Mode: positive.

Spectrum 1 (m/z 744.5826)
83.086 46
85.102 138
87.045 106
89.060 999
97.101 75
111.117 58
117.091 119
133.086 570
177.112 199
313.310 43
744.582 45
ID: Tentatively CCCCCCCCCCCCCCCCOCCOCCOCCOCCOCCOCCOCCOCCOCCOCCOCCO or a related isomer (C38H78O12, [M+NH4]+). (p = 0.62). Elutes at 7.6 min.
Possible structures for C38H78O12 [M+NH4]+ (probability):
CCCCCCCCCCCCCCCCOCCOCCOCCOCCOCCOCCOCCOCCOCCOCCOCCO: 0.62
not listed: 0.38
Peaks:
83.086 C6H11+
85.102 C6H13+
87.045 C4H7O2+
89.060 C4H9O2+
97.101 C7H13+
111.117 C8H15+
117.091 C6H13O2+
133.086 C6H13O3+
177.112 C8H17O4+
313.310 C20H41O2+
744.582 C38H82NO12+ precursor

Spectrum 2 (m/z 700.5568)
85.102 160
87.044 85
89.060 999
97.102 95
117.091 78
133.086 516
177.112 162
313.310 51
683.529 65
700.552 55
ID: Tentatively CCCCCCCCCCCCCCCCOCCOCCOCCOCCOCCOCCOCCOCCOCCOCCO or a related isomer (C36H74O11, [M+NH4]+). (p = 0.50). Elutes at 7.6 min.
Possible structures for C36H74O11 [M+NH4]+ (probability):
CCCCCCCCCCCCCCCCOCCOCCOCCOCCOCCOCCOCCOCCOCCOCCO: 0.50
not listed: 0.50
Peaks:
85.102 C6H13+
87.044 C4H7O2+
89.060 C4H9O2+
97.102 C7H13+
117.091 C6H13O2+
133.086 C6H13O3+
177.112 C8H17O4+
313.310 C20H41O2+
683.529 C36H75O11+ (loss of NH3)
700.552 C36H78NO11+ precursor

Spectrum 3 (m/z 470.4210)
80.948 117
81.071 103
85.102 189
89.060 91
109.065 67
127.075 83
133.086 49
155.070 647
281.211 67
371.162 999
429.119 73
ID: Tentative composition C28H56NO4+. Elutes at 7.6 min.

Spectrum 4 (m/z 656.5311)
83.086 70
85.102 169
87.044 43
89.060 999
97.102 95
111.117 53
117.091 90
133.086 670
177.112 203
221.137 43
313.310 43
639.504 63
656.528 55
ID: Tentatively CCCCCCCCCCCCCCCCOCCOCCOCCOCCOCCOCCOCCOCCOCCO or a related isomer (C34H70O10, [M+NH4]+). (p = 0.67). Elutes at 7.6 min.
Possible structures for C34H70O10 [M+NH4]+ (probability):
CCCCCCCCCCCCCCCCOCCOCCOCCOCCOCCOCCOCCOCCOCCO: 0.67
not listed: 0.33
Peaks:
83.086 C6H11+
85.102 C6H13+
87.044 C4H7O2+
97.102 C7H13+
111.117 C8H15+
117.091 C6H13O2+
313.310 C20H41O2+
639.504 C34H71O10+ (loss of NH3)
656.528 C34H74NO10+ precursor

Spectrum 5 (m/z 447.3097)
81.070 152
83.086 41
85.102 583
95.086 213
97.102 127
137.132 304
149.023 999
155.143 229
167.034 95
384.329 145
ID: Likely formula C27H42O5 ([M+H]+, ion C27H43O5+). (p = 0.73). Elutes at 7.6 min.
Peaks:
81.070 C6H9+
83.086 C6H11+
85.102 C6H13+
95.086 C7H11+
97.102 C7H13+
137.132 C10H17+
149.023 C8H5O3+
155.143 C10H19O+
167.034 C8H7O4+

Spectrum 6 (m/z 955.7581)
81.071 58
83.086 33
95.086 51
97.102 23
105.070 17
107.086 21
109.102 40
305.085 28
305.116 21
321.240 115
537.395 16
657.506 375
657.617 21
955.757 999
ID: Tentative composition C57H104NaO9+. Elutes at 7.7 min.
Peaks:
81.071 C6H9+
83.086 C6H11+
95.086 C7H11+
97.102 C7H13+
105.070 C8H9+
107.086 C8H11+
109.102 C8H13+
955.757 C57H104NaO9+ precursor

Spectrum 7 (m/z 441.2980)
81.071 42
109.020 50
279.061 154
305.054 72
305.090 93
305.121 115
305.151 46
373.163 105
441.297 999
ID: Tentative composition C26H42NaO4+. This scan alone may not settle the call. Elutes at 7.7 min.

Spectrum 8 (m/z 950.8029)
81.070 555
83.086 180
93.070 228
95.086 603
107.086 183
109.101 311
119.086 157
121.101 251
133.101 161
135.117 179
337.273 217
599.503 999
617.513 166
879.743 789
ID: Tentative composition C57H108NO9+. (p = 0.75). Elutes at 7.8 min.
Peaks:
81.070 C6H9+
83.086 C6H11+
93.070 C7H9+
95.086 C7H11+
107.086 C8H11+
109.101 C8H13+
119.086 C9H11+
121.101 C9H13+
133.101 C10H13+
135.117 C10H15+
337.273 C21H37O3+
617.513 C39H69O5+
879.743 C57H99O6+ (loss of H9NO3)

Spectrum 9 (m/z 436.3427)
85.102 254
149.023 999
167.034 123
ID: Likely formula C26H42O4 ([M+NH4]+, ion C26H46NO4+). Likely class: Benzene and substituted derivatives. (p = 0.87). Elutes at 7.8 min.
Peaks:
85.102 C6H13+
149.023 C8H5O3+
167.034 C8H7O4+

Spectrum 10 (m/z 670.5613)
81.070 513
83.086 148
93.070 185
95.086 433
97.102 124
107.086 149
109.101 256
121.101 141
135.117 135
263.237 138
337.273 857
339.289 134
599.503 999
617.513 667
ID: Likely formula C39H72O7 ([M+NH4]+, ion C39H76NO7+). (p = 0.96). Elutes at 7.8 min.
Peaks:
81.070 C6H9+
83.086 C6H11+
93.070 C7H9+
95.086 C7H11+
97.102 C7H13+
107.086 C8H11+
109.101 C8H13+
121.101 C9H13+
135.117 C10H15+
263.237 C18H31O+
337.273 C21H37O3+
339.289 C21H39O3+
599.503 C39H67O4+ (loss of H9NO3)
617.513 C39H69O5+ (loss of 2 H2O + NH3)

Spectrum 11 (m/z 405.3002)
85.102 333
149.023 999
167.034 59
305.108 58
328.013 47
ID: Tentatively 2-O-(6-methylheptyl) 1-O-nonyl benzene-1,2-dicarboxylate, CCCCCCCCCOC(=O)c1ccccc1C(=O)OCCCCCC(C)C or a related isomer (C25H40O4, [M+H]+). Likely class: Benzene and substituted derivatives. (p = 0.52). Elutes at 7.8 min.
Peaks:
85.102 C6H13+
149.023 C8H5O3+
167.034 C8H7O4+

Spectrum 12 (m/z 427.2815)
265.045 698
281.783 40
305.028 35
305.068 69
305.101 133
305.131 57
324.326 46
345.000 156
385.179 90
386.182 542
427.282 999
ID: The ion is C25H40NaO4+. Another ion of the same compound would help confirm this. Some main peaks are unassigned, so the spectrum may be mixed. Elutes at 7.9 min.

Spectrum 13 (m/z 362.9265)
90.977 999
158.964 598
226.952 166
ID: Probably not a sample metabolite as such: salt cluster ion, C5H5O10Na6+. (p = 0.94). Elutes at 7.9 min.

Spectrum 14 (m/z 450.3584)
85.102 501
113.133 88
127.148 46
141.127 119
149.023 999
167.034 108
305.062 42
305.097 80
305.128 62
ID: Tentative composition C27H48NO4+. This scan alone may not settle the call. (p = 0.76). Elutes at 7.9 min.
Peaks:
85.102 C6H13+
113.133 C8H17+
127.148 C9H19+
141.127 C9H17O+
149.023 C8H5O3+
167.034 C8H7O4+

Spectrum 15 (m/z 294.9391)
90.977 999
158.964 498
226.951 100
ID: Likely inorganic or metal-containing ion. (p = 0.80). Elutes at 7.9 min.

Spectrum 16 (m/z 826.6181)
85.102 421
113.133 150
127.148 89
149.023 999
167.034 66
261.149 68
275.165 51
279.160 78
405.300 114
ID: Likely formula C25H40O4 ([2M+NH4]+, ion C50H84NO8+). Another ion of the same compound would help confirm this. (p = 0.79). Elutes at 7.9 min.
Peaks:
85.102 C6H13+
113.133 C8H17+
127.148 C9H19+
149.023 C8H5O3+
167.034 C8H7O4+
261.149 C16H21O3+
275.165 C17H23O3+
279.160 C16H23O4+
405.300 C25H41O4+

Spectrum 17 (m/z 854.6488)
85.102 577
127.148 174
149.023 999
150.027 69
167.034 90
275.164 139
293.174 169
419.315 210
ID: Tentatively Diisononyl phthalate, CC(C)CCCCCCOC(=O)c1ccccc1C(=O)OCCCCCCC(C)C or a related isomer (C26H42O4, [2M+NH4]+). Another ion of the same compound would help confirm this. (p = 0.55). Elutes at 8.0 min.
Peaks:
85.102 C6H13+
127.148 C9H19+
149.023 C8H5O3+
167.034 C8H7O4+
275.164 C17H23O3+
293.174 C17H25O4+
419.315 C26H43O4+

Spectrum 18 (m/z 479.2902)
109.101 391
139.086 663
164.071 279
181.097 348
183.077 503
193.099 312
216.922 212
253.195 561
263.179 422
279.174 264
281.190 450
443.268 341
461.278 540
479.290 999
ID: [M+H]+ of C29H38N2O4, probably Ikarugamycin, CCC1C(C)CC2C1C=CC1C3CC=CC(=O)NCCCc4[nH]c(O)c(c4O)C(=O)C=CC3CC12. (p = 0.82). Elutes at 8.0 min.
Possible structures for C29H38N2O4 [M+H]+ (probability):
Ikarugamycin, CCC1C(C)CC2C1C=CC1C3CC=CC(=O)NCCCc4[nH]c(O)c(c4O)C(=O)C=CC3CC12: 0.82
pactamide C, CCC1CC2CC3C=CC=CC(=O)NCCCC4NC(=O)C(=C4O)C(=O)C=CC=CCC3C2C1C: 0.05
not listed: 0.13
Peaks:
109.101 C8H13+
139.086 C7H11N2O+
164.071 C9H10NO2+
181.097 C9H13N2O2+
183.077 C8H11N2O3+
193.099 C10H13N2O2+
253.195 C19H25+
263.179 C20H23+
281.190 C20H25O+
443.268 C29H35N2O2+ (loss of 2 H2O)
461.278 C29H37N2O3+ (loss of H2O)
479.290 C29H39N2O4+ precursor

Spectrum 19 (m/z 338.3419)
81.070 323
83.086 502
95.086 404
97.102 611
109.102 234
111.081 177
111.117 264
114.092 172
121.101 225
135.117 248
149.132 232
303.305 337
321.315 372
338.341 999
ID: Likely formula C22H43NO ([M+H]+, ion C22H44NO+). Likely class: Fatty Acyls. (p = 0.98). Elutes at 8.0 min.
Peaks:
81.070 C6H9+
83.086 C6H11+
95.086 C7H11+
97.102 C7H13+
109.102 C8H13+
111.081 C7H11O+
111.117 C8H15+
114.092 C6H12NO+
121.101 C9H13+
135.117 C10H15+
149.132 C11H17+
303.305 C22H39+ (loss of H2O + NH3)
321.315 C22H41O+ (loss of NH3)
338.341 C22H44NO+ precursor

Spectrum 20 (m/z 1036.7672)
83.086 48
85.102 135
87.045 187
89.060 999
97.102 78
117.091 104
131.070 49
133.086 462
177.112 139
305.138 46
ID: Likely formula C52H106O18 ([M+NH4]+, ion C52H110NO18+). (p = 0.83). Elutes at 8.1 min.
Possible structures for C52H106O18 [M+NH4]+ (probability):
CCCCCCCCCCCCCCCCCCOCCOCCOCCOCCOCCOCCOCCOCCOCCOCCOCCOCCOCCOCCOCCOCCOCCO: 0.48
not listed: 0.52
Peaks:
83.086 C6H11+
85.102 C6H13+
87.045 C4H7O2+
89.060 C4H9O2+
97.102 C7H13+
117.091 C6H13O2+
131.070 C6H11O3+
133.086 C6H13O3+
177.112 C8H17O4+
305.138 C17H21O5+

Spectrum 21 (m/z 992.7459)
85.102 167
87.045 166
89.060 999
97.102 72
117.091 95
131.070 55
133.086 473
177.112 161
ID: Tentatively CCCCCCCCCCCCCCCCCCOCCOCCOCCOCCOCCOCCOCCOCCOCCOCCOCCOCCOCCOCCOCCOCCO or a related isomer (C50H102O17, [M+NH4]+). (p = 0.53). Elutes at 8.1 min.
Possible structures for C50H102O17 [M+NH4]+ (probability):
CCCCCCCCCCCCCCCCCCOCCOCCOCCOCCOCCOCCOCCOCCOCCOCCOCCOCCOCCOCCOCCOCCO: 0.53
CC(C)CCCCCCCCCCCCCCCOCCOCCOCCOCCOCCOCCOCCOCCOCCOCCOCCOCCOCCOCCOCCOCCO: 0.04
not listed: 0.43
Peaks:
85.102 C6H13+
87.045 C4H7O2+
89.060 C4H9O2+
97.102 C7H13+
117.091 C6H13O2+
131.070 C6H11O3+
133.086 C6H13O3+
177.112 C8H17O4+

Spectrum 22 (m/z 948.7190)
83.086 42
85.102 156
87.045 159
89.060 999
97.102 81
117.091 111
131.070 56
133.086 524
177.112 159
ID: Likely formula C48H98O16 ([M+NH4]+, ion C48H102NO16+). (p = 0.89). Elutes at 8.1 min.
Possible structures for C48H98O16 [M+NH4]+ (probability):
CCCCCCCCCCCCCCCCCCOCCOCCOCCOCCOCCOCCOCCOCCOCCOCCOCCOCCOCCOCCOCCO: 0.48
not listed: 0.52
Peaks:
83.086 C6H11+
85.102 C6H13+
87.045 C4H7O2+
89.060 C4H9O2+
97.102 C7H13+
117.091 C6H13O2+
131.070 C6H11O3+
133.086 C6H13O3+
177.112 C8H17O4+

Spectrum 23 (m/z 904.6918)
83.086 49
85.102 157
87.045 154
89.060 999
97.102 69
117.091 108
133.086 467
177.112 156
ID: Likely formula C46H94O15 ([M+NH4]+, ion C46H98NO15+). (p = 0.88). Elutes at 8.1 min.
Possible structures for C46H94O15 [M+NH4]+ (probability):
CCCCCCCCCCCCCCCCCCOCCOCCOCCOCCOCCOCCOCCOCCOCCOCCOCCOCCOCCOCCO: 0.48
not listed: 0.52
Peaks:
83.086 C6H11+
85.102 C6H13+
87.045 C4H7O2+
89.060 C4H9O2+
97.102 C7H13+
117.091 C6H13O2+
133.086 C6H13O3+
177.112 C8H17O4+

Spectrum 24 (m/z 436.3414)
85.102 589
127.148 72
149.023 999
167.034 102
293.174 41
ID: [M+NH4]+ of C26H42O4; probably Diisononyl phthalate, CC(C)CCCCCCOC(=O)c1ccccc1C(=O)OCCCCCCC(C)C or a near isomer. (p = 0.75). Elutes at 8.2 min.
Possible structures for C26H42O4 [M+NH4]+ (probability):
Diisononyl phthalate, CC(C)CCCCCCOC(=O)c1ccccc1C(=O)OCCCCCCC(C)C: 0.75
Bis(3,5,5-trimethylhexyl) phthalate, CC(CCOC(=O)c1ccccc1C(=O)OCCC(C)CC(C)(C)C)CC(C)(C)C: 0.05
not listed: 0.20
Peaks:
85.102 C6H13+
127.148 C9H19+
149.023 C8H5O3+
167.034 C8H7O4+
293.174 C17H25O4+

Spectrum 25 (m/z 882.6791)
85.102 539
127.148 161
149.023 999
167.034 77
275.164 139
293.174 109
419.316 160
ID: Tentative composition C54H92NO8+. Another ion of the same compound would help confirm this. (p = 0.73). Elutes at 8.3 min.
Peaks:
85.102 C6H13+
127.148 C9H19+
149.023 C8H5O3+
167.034 C8H7O4+
275.164 C17H23O3+
293.174 C17H25O4+
419.316 C26H43O4+

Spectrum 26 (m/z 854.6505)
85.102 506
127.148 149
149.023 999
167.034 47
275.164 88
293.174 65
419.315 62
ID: Tentatively Diisononyl phthalate, CC(C)CCCCCCOC(=O)c1ccccc1C(=O)OCCCCCCC(C)C or a related isomer (C26H42O4, [2M+NH4]+). Another ion of the same compound would help confirm this. (p = 0.52). Elutes at 8.4 min.
Peaks:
85.102 C6H13+
127.148 C9H19+
149.023 C8H5O3+
167.034 C8H7O4+
275.164 C17H23O3+
293.174 C17H25O4+
419.315 C26H43O4+

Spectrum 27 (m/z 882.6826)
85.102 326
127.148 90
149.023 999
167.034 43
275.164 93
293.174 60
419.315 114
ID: Likely formula C27H44O4 ([2M+NH4]+, ion C54H92NO8+). Another ion of the same compound would help confirm this. (p = 0.77). Elutes at 8.8 min.
Peaks:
85.102 C6H13+
127.148 C9H19+
149.023 C8H5O3+
167.034 C8H7O4+
275.164 C17H23O3+
293.174 C17H25O4+
419.315 C26H43O4+

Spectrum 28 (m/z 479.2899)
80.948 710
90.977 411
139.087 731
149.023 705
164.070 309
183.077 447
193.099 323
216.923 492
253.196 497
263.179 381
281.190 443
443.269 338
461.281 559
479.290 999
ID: Tentative composition C29H39N2O4+. (p = 0.80). Elutes at 8.9 min.
Possible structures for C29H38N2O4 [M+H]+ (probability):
Ikarugamycin, CCC1C(C)CC2C1C=CC1C3CC=CC(=O)NCCCC4NC(=O)C(=C(O)C=CC3CC12)C4=O: 0.58
not listed: 0.42
Peaks:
139.087 C7H11N2O+
149.023 C8H5O3+
164.070 C9H10NO2+
183.077 C8H11N2O3+
193.099 C10H13N2O2+
253.196 C19H25+
263.179 C20H23+
281.190 C20H25O+
443.269 C29H35N2O2+ (loss of 2 H2O)
461.281 C29H37N2O3+ (loss of H2O)
479.290 C29H39N2O4+ precursor

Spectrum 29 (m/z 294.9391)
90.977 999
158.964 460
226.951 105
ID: Likely inorganic or metal-containing ion. (p = 0.80). Elutes at 8.9 min.

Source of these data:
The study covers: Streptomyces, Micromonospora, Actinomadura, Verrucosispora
Mass spectrometer: Q Exactive
Preparation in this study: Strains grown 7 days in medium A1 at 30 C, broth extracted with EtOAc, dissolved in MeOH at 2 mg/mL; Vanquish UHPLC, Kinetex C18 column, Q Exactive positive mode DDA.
Method: Q Exactive, C18, positive mode
Medium: medium A1
Strain: PTE-033
Time: 7 days
Material: bacterial culture crude extract
Extract: ethyl acetate
Project: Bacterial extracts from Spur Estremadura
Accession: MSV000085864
